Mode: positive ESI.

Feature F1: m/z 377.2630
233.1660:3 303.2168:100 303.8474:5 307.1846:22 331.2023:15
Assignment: Tentative composition C21H38NaO4+. A better scan would help confirm this. Some main peaks are unassigned, so the spectrum may be mixed. Observed at 900 s.

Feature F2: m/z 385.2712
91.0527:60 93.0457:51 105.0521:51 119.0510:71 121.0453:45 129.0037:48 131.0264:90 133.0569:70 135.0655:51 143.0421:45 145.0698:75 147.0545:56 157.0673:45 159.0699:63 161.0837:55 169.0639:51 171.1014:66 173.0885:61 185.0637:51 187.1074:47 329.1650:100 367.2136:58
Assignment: Tentative composition C25H37O3+. A better scan would help confirm this. Some main peaks are unassigned, so the spectrum may be mixed. Observed at 917 s.

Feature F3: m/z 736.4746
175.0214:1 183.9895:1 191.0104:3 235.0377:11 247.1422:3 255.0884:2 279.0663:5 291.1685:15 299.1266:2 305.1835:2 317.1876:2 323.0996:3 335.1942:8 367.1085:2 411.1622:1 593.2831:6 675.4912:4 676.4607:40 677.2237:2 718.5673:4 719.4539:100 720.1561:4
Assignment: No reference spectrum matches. Ranked ion formulas (unconfirmed): C44H66NO8+ 0.10. Precursor loses NH3 to 719.4539. Observed at 921 s.

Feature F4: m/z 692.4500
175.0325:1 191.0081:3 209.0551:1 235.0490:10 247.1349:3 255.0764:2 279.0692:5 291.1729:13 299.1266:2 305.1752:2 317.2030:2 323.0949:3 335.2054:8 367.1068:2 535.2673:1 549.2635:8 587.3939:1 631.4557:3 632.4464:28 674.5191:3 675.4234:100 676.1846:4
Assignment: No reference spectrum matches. Ranked ion formulas (unconfirmed): C35H67NO10P+ 0.19. Precursor loses NH3 to 675.4234. Observed at 932 s.

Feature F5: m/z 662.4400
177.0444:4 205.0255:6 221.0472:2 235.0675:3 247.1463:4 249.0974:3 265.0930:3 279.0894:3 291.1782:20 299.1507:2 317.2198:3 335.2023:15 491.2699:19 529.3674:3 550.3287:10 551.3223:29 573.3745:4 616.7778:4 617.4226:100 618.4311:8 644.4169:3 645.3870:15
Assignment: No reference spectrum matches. Ranked ion formulas (unconfirmed): C34H64NO11+ 0.10. Precursor loses CH3NO to 617.4226. Observed at 932 s.

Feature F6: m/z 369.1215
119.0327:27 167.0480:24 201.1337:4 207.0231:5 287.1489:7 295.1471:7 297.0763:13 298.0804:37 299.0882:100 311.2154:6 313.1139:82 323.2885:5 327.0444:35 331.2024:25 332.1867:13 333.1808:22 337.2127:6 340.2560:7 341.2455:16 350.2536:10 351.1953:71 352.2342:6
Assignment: Ion formula C21H22O4P+; adduct and structure open. A better scan would help confirm this. Observed at 941 s.

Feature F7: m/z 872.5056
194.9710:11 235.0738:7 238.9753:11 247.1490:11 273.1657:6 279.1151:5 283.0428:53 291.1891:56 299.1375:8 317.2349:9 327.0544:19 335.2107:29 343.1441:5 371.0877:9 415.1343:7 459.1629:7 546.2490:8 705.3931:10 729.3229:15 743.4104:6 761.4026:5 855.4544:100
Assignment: Tentative composition C48H74NO13+. A better scan would help confirm this. Some main peaks are unassigned, so the spectrum may be mixed. Observed at 942 s.

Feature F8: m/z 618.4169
133.0095:2 165.0396:1 177.0436:3 205.0381:3 221.0667:2 235.0767:2 247.1478:2 255.1103:2 265.1037:2 279.0979:2 291.1842:17 317.2873:2 335.2086:9 359.2040:1 379.2394:1 447.2389:23 485.3052:3 529.3678:3 573.3998:100[C31H57O9+ loss of CH3NO] 574.3935:2 600.3765:1 601.3641:6
Assignment: Tentatively CCCCCCCCCc1ccc(OCCOCCOCCOCCOCCOCCOCCOCCC(=O)O)cc1 (C32H56O10, [M+NH4]+). A better scan would help confirm this. Observed at 947 s.
Possible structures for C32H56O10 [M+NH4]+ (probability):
- CCCCCCCCCc1ccc(OCCOCCOCCOCCOCCOCCOCCOCCC(=O)O)cc1, p=0.52
- none of these, p=0.48

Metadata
Sample origin: Homo sapiens
Acquired on: LTQ Orbitrap Velos
Preparation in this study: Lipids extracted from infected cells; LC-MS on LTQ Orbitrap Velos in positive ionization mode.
Time: 60 h post-infection
Dose: MOI 5
Material: cells
Treatment: icSARS-CoV infection
Method: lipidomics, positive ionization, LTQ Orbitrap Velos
Strain: 2B4
Data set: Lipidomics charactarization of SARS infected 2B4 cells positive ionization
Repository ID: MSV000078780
